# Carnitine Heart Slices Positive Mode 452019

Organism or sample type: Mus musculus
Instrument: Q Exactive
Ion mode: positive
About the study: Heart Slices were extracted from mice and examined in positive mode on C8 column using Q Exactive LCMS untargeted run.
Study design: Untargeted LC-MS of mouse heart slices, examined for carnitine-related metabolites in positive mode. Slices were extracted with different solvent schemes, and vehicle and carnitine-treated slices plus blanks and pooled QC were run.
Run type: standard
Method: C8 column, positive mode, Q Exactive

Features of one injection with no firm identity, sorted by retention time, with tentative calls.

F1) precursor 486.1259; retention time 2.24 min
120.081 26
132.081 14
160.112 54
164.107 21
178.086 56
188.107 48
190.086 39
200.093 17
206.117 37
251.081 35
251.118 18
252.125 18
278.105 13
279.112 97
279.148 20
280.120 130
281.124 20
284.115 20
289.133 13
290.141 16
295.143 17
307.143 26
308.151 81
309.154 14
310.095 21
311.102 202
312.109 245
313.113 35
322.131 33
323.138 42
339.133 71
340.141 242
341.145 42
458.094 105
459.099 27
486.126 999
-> By mass alone: 160.112 C11H14N+, 132.081 C9H10N+, 120.081 C8H10N+.

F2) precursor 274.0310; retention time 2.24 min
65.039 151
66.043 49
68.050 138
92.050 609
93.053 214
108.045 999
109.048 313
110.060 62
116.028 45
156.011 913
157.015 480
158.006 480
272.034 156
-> Ranked ion formulas (unconfirmed): C9H12N3O3S2+ 0.65. If right, neutral C9H11N3O3S2, [M+H]+. Under C9H12N3O3S2+: fragments: 157.015 C7H9S2+, 156.011 C6H6NO2S+, 116.028 C3H6N3S+, 110.060 C6H8NO+, 108.045 C6H6NO+, 92.050 C6H6N+, 68.050 C4H6N+, 65.039 C5H5+.

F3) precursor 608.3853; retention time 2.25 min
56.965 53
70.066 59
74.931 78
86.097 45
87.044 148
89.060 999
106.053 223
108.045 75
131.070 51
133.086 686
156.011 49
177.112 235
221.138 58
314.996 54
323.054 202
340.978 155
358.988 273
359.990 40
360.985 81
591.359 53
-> [M+NH4]+ of C26H54O14, probably HO-PEG13-OH, OCCOCCOCCOCCOCCOCCOCCOCCOCCOCCOCCOCCOCCO. Estimated probability 0.78.
Fragment ions: 87.044: C4H7O2+; 89.060: C4H9O2+; 131.070: C6H11O3+; 133.086: C6H13O3+; 177.112: C8H17O4+; 591.359: C26H55O14+ (NH3 lost)
Structure candidates for C26H54O14 [M+NH4]+, most likely first: HO-PEG13-OH, OCCOCCOCCOCCOCCOCCOCCOCCOCCOCCOCCOCCOCCO 78%; something else 22%

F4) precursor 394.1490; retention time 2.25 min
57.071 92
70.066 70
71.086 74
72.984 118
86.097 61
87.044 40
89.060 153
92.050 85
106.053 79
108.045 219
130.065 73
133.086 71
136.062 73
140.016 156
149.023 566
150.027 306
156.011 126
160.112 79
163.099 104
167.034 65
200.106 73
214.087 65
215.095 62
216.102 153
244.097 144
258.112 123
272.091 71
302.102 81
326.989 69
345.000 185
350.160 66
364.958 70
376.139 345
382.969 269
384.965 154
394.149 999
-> Mass differences fit H2O to 376.139, CO2 to 350.160, C6H12O6 to 214.087. By mass alone: 160.112 C11H14N+, 130.065 C9H8N+, 108.045 C6H6NO+, 92.050 C6H6N+, 89.060 C4H9O2+, 87.044 C4H7O2+, 86.097 C5H12N+, 71.086 C5H11+, 70.066 C4H8N+, 57.071 C4H9+.

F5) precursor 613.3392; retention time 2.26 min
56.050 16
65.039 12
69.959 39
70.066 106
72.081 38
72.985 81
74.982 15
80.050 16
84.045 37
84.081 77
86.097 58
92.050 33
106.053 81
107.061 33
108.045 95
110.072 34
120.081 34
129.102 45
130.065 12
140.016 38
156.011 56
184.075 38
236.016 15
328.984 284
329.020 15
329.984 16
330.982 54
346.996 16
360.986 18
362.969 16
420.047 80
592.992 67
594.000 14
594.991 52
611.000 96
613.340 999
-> By mass alone: 129.102 C6H13N2O+, 120.081 C8H10N+, 110.072 C5H8N3+, 108.045 C6H6NO+, 107.061 C6H7N2+, 92.050 C6H6N+, 86.097 C5H12N+, 84.081 C5H10N+, 84.045 C4H6NO+, 80.050 C5H6N+, 72.081 C4H10N+, 70.066 C4H8N+, 56.050 C3H6N+.

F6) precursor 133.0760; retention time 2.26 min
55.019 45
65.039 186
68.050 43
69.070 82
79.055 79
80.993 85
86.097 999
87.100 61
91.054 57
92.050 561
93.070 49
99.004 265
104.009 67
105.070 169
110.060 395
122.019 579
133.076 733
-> Tentative composition C8H9N2+. The call may need more than this one scan. Much of the strong signal is not assigned to this ion.

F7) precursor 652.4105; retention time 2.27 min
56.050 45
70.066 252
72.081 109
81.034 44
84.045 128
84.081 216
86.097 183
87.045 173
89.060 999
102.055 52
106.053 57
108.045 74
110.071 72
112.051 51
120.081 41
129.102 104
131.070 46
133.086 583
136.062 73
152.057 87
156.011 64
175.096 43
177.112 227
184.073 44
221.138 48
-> Tentative composition C28H62NO15+. The call may need more than this one scan. Estimated probability 0.65.
Fragment ions: 81.034: C5H5O+; 87.045: C4H7O2+; 89.060: C4H9O2+; 131.070: C6H11O3+; 133.086: C6H13O3+; 152.057: C4H10NO5+; 175.096: C8H15O4+; 177.112: C8H17O4+; 221.138: C10H21O5+

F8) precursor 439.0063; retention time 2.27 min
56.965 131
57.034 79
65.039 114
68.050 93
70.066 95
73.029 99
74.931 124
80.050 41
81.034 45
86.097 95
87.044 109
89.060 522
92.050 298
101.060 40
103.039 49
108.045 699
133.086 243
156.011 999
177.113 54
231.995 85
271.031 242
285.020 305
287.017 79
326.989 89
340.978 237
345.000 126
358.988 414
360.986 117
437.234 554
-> By mass alone: 133.086 C6H13O3+, 108.045 C6H6NO+, 92.050 C6H6N+, 89.060 C4H9O2+, 87.044 C4H7O2+, 86.097 C5H12N+, 73.029 C3H5O2+, 70.066 C4H8N+, 68.050 C4H6N+, 65.039 C5H5+, 57.034 C3H5O+.

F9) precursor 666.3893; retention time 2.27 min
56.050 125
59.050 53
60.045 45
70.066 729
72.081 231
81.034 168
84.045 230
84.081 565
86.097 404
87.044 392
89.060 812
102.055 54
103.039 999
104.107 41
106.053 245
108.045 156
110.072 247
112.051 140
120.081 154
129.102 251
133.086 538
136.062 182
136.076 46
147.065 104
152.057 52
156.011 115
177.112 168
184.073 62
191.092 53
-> By mass alone: 133.086 C6H13O3+, 120.081 C8H10N+, 112.051 C4H6N3O+, 110.072 C5H8N3+, 108.045 C6H6NO+, 103.039 C4H7O3+, 102.055 C4H8NO2+, 89.060 C4H9O2+, 87.044 C4H7O2+, 86.097 C5H12N+, 84.081 C5H10N+, 84.045 C4H6NO+, 81.034 C5H5O+, 72.081 C4H10N+, 70.066 C4H8N+, 59.050 C3H7O+, 56.050 C3H6N+.

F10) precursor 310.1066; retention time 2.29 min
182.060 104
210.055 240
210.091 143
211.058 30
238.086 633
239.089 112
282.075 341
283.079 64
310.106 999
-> Tentative composition C18H16NO4+. Estimated probability 0.58.
Fragment ions: 182.060: C12H8NO+; 210.055: C13H8NO2+; 238.086: C15H12NO2+ (C3H4O2 lost); 310.106: C18H16NO4+ precursor

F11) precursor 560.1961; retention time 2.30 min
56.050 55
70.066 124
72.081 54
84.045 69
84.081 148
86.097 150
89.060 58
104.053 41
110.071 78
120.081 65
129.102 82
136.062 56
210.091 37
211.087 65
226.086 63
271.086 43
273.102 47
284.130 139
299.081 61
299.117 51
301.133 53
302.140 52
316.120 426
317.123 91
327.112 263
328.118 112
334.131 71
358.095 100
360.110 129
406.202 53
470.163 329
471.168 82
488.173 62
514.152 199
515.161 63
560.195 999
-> By mass alone: 120.081 C8H10N+, 110.071 C5H8N3+, 89.060 C4H9O2+, 86.097 C5H12N+, 84.081 C5H10N+, 84.045 C4H6NO+, 72.081 C4H10N+, 70.066 C4H8N+, 56.050 C3H6N+.

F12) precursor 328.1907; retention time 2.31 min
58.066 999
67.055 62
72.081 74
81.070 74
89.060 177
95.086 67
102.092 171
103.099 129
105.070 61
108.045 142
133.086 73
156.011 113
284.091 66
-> Tentative composition C20H26NO3+. Estimated probability 0.77.
Fragment ions: 58.066: C3H8N+; 67.055: C5H7+; 72.081: C4H10N+; 81.070: C6H9+; 95.086: C7H11+; 102.092: C5H12NO+; 105.070: C8H9+; 108.045: C6H6NO+

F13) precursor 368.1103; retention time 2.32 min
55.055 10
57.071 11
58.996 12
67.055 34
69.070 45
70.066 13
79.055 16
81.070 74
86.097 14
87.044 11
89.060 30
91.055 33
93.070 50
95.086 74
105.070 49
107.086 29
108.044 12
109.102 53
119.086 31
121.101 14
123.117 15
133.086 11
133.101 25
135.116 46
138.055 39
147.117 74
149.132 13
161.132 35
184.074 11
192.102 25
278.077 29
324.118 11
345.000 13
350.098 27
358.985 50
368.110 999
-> C18H19NNaO6+; most likely C18H19NO6 as [M+Na]+. No structure assigned. This ion alone may not settle the call. Estimated probability 0.85.
Fragment ions: 55.055: C4H7+; 57.071: C4H9+; 67.055: C5H7+; 69.070: C5H9+; 70.066: C4H8N+; 79.055: C6H7+; 81.070: C6H9+; 86.097: C5H12N+; 87.044: C4H7O2+; 89.060: C4H9O2+; 91.055: C7H7+; 93.070: C7H9+; 95.086: C7H11+; 105.070: C8H9+; 107.086: C8H11+; 108.044: C6H6NO+; 109.102: C8H13+; 119.086: C9H11+; 121.101: C9H13+; 123.117: C9H15+; 133.086: C6H13O3+; 133.101: C10H13+; 135.116: C10H15+; 138.055: C7H8NO2+; 147.117: C11H15+; 161.132: C12H17+; 184.074: C10H11NNaO+; 192.102: C11H14NO2+; 278.077: C12H15NaO6+•; 368.110: C18H19NNaO6+ precursor

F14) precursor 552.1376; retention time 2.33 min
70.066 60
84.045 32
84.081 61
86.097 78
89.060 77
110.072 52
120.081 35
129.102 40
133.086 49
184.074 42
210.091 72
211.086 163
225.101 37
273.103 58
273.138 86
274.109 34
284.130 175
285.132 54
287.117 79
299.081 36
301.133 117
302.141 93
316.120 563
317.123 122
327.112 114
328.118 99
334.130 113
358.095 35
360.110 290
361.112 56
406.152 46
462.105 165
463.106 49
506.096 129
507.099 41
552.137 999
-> By mass alone: 120.081 C8H10N+, 89.060 C4H9O2+, 86.097 C5H12N+, 84.081 C5H10N+, 84.045 C4H6NO+, 70.066 C4H8N+.

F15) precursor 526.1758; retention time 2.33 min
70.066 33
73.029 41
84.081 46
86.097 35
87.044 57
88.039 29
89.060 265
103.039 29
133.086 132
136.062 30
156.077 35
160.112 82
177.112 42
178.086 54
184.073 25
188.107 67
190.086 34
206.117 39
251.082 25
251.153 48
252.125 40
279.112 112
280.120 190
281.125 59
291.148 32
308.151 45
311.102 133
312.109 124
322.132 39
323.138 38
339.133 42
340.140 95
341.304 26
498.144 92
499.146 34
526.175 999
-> By mass alone: 160.112 C11H14N+, 156.077 C6H10N3O2+, 136.062 C5H6N5+, 103.039 C4H7O3+, 89.060 C4H9O2+, 88.039 C3H6NO2+, 87.044 C4H7O2+, 86.097 C5H12N+, 84.081 C5H10N+, 73.029 C3H5O2+, 70.066 C4H8N+.
